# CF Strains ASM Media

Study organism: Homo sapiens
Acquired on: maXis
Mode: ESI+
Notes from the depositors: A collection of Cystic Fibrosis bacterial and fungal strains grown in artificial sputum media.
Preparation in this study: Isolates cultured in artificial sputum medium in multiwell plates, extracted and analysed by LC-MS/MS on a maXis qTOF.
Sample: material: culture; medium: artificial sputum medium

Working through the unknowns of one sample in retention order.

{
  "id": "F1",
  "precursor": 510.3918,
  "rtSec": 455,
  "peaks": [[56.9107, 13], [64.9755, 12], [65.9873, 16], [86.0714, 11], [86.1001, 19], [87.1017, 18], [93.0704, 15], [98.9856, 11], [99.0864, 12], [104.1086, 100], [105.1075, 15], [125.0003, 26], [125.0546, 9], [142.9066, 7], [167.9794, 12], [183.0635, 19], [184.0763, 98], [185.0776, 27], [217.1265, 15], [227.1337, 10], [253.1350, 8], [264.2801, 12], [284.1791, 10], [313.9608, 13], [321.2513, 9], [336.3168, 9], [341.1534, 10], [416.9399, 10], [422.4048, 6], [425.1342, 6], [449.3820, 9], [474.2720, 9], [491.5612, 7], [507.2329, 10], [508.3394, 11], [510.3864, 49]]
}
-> Ion formula C26H57NO6P+; adduct and structure open. Much of the strong signal is not assigned to this ion.

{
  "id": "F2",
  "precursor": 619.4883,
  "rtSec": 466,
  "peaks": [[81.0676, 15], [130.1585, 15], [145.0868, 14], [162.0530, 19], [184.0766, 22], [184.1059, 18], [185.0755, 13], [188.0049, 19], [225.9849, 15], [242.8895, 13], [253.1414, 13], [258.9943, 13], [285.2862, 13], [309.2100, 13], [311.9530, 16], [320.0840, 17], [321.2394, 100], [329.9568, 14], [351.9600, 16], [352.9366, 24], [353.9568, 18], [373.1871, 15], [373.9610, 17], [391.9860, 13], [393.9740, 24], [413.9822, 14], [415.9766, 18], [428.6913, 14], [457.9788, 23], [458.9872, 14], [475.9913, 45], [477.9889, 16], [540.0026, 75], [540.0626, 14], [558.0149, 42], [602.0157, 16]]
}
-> Ion formula probably C36H68NaO6+. A better scan would help confirm this. Much of the strong signal is not assigned to this ion.

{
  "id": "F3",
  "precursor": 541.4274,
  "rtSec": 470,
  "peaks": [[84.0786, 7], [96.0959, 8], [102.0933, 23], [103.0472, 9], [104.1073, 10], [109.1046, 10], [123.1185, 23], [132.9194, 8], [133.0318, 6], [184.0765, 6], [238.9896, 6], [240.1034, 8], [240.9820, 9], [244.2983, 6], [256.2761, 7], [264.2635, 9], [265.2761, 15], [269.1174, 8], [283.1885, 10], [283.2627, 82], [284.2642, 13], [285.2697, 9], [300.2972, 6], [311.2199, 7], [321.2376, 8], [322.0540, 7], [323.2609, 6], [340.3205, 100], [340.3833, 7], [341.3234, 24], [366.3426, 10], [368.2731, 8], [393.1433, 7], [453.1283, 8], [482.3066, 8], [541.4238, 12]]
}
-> Ion formula probably C31H58NO6+. What was isolated is the M+1 isotope of that ion.

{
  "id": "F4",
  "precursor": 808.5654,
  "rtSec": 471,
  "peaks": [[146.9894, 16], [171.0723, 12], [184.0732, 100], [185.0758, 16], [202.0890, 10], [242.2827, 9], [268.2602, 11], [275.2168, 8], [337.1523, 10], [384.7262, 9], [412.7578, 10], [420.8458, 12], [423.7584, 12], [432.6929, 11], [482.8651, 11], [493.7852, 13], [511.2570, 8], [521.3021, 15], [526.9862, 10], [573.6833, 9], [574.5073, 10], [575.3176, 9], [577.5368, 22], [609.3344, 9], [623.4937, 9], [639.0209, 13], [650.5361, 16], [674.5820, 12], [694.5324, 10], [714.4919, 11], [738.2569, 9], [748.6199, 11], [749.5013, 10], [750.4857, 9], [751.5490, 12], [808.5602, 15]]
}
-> Likely formula C42H82NO11P ([M+H]+, ion C42H83NO11P+). A better scan would help confirm this.
Assigned peaks: 184.0732 = C5H15NO4P+; 242.2827 = C16H36N+; 574.5073 = C33H68NO6+; 623.4937 = C37H67O7+ loss of C5H16NO4P; 650.5361 = C39H72NO6+ loss of C3H11O5P; 674.5820 = C39H81NO5P+ loss of C3H2O6; 714.4919 = C35H73NO11P+ loss of C7H10; 749.5013 = C39H74O11P+ loss of C3H9N; 750.4857 = C38H73NO11P+ loss of C4H10; 751.5490 = C40H80O10P+ loss of C2H3NO
Ranked candidates: 0.31 CCCCCCCCCCCCCCCC(=O)OCC(COP(=O)([O-])OCC[N+](C)(C)C)OC(=O)CCCCCCCC1OOC(CCCCCCCC)O1 as [M+H]+; 0.06 CCCCCCCCCCCCCCCC(=O)OCC(COP(=O)(O)OCC[N+](C)(C)C)OC(=O)CCCCCCCC1OOOC1CCCCCCCC as [M]+; 0.63 none of these

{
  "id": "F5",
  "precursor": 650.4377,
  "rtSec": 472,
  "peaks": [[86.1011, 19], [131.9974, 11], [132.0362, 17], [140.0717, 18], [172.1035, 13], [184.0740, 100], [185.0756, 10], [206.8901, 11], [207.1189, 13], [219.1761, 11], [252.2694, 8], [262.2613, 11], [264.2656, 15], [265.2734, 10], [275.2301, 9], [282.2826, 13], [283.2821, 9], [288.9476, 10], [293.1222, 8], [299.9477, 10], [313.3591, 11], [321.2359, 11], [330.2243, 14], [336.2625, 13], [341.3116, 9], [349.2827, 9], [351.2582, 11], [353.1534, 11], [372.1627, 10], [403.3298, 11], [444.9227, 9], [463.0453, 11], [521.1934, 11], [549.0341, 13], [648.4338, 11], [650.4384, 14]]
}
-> Tentatively the lipid PC 25:1;O (C33H64NO9P, [M+H]+).

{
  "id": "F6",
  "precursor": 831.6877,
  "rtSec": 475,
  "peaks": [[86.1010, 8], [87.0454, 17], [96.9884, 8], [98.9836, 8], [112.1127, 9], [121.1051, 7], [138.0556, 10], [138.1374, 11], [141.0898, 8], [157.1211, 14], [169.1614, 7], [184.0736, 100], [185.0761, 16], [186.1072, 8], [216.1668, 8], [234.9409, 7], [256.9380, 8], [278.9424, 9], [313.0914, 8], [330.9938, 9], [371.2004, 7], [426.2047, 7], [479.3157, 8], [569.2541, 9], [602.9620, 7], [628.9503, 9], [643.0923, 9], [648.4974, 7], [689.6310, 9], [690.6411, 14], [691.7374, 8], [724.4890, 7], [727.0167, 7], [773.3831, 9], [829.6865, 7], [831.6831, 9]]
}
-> Ion formula probably C47H96N2O7P+.
Assigned peaks: 87.0454 = C4H7O2+; 98.9836 = H4O4P+; 112.1127 = C7H14N+; 138.0556 = C7H8NO2+; 141.0898 = C8H13O2+; 157.1211 = C9H17O2+; 184.0736 = C5H15NO4P+; 479.3157 = C24H48O7P+; 648.4974 = C35H71NO7P+ loss of C12H25N; 690.6411 = C44H84NO4+ loss of C3H12NO3P

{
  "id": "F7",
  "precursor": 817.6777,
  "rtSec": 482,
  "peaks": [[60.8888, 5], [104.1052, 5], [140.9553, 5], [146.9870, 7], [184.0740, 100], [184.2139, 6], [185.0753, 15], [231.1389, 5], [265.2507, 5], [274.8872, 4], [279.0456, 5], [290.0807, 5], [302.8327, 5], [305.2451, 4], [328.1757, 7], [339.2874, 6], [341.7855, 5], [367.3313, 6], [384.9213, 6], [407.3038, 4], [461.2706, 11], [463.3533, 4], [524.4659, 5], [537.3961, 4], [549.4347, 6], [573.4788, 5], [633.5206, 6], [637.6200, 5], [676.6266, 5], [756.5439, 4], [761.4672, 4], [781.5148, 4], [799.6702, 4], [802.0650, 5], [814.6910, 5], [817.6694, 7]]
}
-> Tentatively the lipid PC O-38:2 (C46H90NO7P, [M+NH4]+).
Assigned peaks: 184.0740 = C5H15NO4P+; 231.1389 = C15H19O2+; 265.2507 = C18H33O+; 339.2874 = C21H39O3+; 367.3313 = C22H43N2O2+; 463.3533 = C25H52O5P+; 524.4659 = C32H62NO4+; 537.3961 = C28H58O7P+; 549.4347 = C29H62N2O5P+; 573.4788 = C32H66N2O4P+; 633.5206 = C36H74O6P+ loss of C10H20N2O; 676.6266 = C43H82NO4+ loss of C3H12NO3P; 799.6702 = C46H92N2O6P+ loss of H2O

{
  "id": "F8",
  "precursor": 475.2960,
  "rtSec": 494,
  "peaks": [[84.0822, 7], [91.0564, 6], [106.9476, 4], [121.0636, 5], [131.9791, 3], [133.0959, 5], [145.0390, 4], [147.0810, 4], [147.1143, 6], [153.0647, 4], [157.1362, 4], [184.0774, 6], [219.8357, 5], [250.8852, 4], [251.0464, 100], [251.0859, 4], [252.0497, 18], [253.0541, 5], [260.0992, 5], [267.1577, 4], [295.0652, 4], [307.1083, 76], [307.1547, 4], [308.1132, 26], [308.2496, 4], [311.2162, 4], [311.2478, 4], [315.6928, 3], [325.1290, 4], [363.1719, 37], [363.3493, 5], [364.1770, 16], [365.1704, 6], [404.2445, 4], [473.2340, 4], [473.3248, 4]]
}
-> Ion formula probably C28H44O4P+. A better scan would help confirm this.
Assigned peaks: 121.0636 = C8H9O+; 147.0810 = C10H11O+; 251.0464 = C12H12O4P+; 307.1083 = C16H20O4P+ loss of C12H24; 363.1719 = C20H28O4P+ loss of C8H16
Ranked candidates for C28H43O4P [M+H]+: 0.15 CC(C)(C)CC(C)(C)c1ccc(OP(=O)(O)Oc2ccc(C(C)(C)CC(C)(C)C)cc2)cc1; 0.13 bis(4-tert-butylphenyl) 2-ethylhexyl phosphate, CCCCC(CC)COP(=O)(Oc1ccc(C(C)(C)C)cc1)Oc1ccc(C(C)(C)C)cc1; 0.72 none of these

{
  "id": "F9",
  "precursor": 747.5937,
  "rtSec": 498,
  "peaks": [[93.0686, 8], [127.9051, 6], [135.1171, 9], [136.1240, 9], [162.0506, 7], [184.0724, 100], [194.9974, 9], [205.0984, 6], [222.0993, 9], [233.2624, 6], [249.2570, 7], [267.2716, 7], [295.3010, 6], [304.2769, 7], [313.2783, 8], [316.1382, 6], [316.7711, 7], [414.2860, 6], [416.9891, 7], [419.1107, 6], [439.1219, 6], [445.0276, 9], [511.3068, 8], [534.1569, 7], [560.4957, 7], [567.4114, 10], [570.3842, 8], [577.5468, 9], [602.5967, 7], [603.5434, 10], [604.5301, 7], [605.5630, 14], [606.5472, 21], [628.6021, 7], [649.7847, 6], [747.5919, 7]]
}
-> Fragments with one fitting formula: 135.1171 C10H15+.

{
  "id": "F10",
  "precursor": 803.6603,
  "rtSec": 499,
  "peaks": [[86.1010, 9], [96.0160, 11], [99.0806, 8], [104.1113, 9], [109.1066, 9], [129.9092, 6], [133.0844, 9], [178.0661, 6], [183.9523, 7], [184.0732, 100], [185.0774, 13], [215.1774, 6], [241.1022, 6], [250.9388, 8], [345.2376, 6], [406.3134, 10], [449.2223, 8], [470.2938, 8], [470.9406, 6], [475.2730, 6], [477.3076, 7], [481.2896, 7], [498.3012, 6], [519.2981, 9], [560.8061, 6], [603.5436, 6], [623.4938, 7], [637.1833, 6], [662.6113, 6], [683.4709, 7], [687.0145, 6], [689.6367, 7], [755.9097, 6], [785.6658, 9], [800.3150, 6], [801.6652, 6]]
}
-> Ion formula probably C45H92N2O7P+.
Assigned peaks: 99.0806 = C6H11O+; 178.0661 = C13H8N+; 184.0732 = C5H15NO4P+; 477.3076 = C23H46N2O6P+; 662.6113 = C42H80NO4+ loss of C3H12NO3P

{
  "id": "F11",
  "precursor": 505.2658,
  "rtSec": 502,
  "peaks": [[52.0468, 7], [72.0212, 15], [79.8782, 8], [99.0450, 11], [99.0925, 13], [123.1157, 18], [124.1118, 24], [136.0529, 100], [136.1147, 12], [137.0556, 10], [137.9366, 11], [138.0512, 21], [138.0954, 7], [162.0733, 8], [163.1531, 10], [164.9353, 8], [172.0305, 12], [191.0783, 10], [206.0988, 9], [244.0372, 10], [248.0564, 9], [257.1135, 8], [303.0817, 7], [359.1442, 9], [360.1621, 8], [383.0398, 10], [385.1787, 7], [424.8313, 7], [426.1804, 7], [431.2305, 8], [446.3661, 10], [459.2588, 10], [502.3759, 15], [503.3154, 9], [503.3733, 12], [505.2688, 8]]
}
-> Ranked ion formulas (unconfirmed): C25H37N4O7+ (66% of fragment height). Fragments with one fitting formula: 124.1118 C8H14N+, 99.0925 C5H11N2+, 99.0450 C5H7O2+.

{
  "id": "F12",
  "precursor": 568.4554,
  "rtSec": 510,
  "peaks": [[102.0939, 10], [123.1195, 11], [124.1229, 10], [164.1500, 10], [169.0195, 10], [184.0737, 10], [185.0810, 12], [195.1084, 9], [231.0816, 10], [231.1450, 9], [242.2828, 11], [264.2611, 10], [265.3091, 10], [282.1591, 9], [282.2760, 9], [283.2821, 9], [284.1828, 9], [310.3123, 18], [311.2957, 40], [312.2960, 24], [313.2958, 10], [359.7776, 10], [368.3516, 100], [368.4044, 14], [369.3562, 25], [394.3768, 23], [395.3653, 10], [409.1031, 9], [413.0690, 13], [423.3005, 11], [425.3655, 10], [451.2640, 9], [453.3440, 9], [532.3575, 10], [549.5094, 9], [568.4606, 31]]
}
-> Ion formula probably C33H62NO6+. A better scan would help confirm this.
Assigned peaks: 185.0810 = C9H13O4+; 242.2828 = C16H36N+; 310.3123 = C20H40NO+; 311.2957 = C20H39O2+; 368.3516 = C23H46NO2+; 425.3655 = C26H49O4+ loss of C7H13NO2; 568.4606 = precursor

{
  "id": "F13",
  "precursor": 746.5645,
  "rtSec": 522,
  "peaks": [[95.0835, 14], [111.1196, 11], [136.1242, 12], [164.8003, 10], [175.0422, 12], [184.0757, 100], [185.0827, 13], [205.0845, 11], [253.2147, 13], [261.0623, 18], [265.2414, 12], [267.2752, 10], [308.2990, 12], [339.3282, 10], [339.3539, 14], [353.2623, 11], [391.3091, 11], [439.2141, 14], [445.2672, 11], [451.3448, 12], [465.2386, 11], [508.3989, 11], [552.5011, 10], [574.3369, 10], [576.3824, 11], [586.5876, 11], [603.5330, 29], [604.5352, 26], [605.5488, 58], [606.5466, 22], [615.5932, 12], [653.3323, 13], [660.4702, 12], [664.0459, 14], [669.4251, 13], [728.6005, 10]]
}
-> Ion formula probably C41H81NO8P+.
Assigned peaks: 184.0757 = C12H10NO+; 205.0845 = C12H13O3+; 253.2147 = C16H29O2+; 339.3282 = C22H43O2+; 451.3448 = C27H47O5+; 508.3989 = C30H54NO5+; 552.5011 = C34H66NO4+ loss of C7H15O4P; 586.5876 = C40H76NO+ loss of CH5O7P; 603.5330 = C39H71O4+ loss of C2H10NO4P; 605.5488 = C39H73O4+ loss of C2H8NO4P; 606.5466 = C38H72NO4+ loss of C3H9O4P; 615.5932 = C38H79O5+ loss of C3H2NO3P

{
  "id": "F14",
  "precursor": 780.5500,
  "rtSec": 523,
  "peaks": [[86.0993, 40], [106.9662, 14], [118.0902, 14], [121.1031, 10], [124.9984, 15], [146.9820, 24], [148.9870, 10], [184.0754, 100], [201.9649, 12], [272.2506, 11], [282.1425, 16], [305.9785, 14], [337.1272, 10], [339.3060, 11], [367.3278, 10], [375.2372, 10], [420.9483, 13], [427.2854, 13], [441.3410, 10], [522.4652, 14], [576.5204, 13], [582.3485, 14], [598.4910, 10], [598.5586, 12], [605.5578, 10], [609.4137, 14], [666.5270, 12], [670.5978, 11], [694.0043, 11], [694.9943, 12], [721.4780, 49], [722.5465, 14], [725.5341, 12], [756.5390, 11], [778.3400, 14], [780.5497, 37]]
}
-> Likely formula C44H78NO8P ([M+H]+, ion C44H79NO8P+). Class: Glycerophospholipids.
Assigned peaks: 184.0754 = C12H10NO+; 339.3060 = C25H39+; 598.4910 = C35H69NO4P+ loss of C9H10O4; 598.5586 = C40H72NO2+ loss of C4H7O6P; 721.4780 = C41H70O8P+ loss of C3H9N; 722.5465 = C42H77NO6P+ loss of C2H2O2; 780.5497 = precursor

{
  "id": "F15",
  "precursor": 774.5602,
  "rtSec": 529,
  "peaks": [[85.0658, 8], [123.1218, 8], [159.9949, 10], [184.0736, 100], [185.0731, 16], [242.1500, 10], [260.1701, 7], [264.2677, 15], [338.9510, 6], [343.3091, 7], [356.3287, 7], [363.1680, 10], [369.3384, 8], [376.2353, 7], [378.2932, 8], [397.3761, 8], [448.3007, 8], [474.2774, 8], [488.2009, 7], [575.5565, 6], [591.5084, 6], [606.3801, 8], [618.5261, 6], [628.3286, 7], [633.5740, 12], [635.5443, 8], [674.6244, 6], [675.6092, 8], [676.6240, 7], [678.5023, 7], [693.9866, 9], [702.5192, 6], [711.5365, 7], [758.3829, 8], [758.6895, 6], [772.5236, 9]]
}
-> Ion formula probably C42H81NO9P+. A better scan would help confirm this.
Assigned peaks: 85.0658 = C5H9O+; 184.0736 = C5H15NO4P+; 242.1500 = C9H25NO4P+; 264.2677 = C18H34N+; 369.3384 = C23H45O3+; 606.3801 = C30H57NO9P+ loss of C12H24; 678.5023 = C36H73NO8P+ loss of C6H8O; 702.5192 = C42H73NO5P+ loss of H8O4

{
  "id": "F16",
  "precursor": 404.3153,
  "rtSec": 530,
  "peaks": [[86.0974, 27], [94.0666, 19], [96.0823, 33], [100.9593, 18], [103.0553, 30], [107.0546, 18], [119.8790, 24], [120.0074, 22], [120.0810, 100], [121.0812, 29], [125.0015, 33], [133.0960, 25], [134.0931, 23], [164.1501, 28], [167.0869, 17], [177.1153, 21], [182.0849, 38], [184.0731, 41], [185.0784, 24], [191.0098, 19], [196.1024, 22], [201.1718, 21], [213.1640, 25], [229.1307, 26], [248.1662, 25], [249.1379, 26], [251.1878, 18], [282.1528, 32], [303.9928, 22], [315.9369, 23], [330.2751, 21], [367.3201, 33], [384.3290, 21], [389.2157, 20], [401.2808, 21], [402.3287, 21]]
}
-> Fragments with one fitting formula: 133.0960 C5H13N2O2+, 120.0810 C8H10N+, 103.0553 C8H7+, 86.0974 C5H12N+.
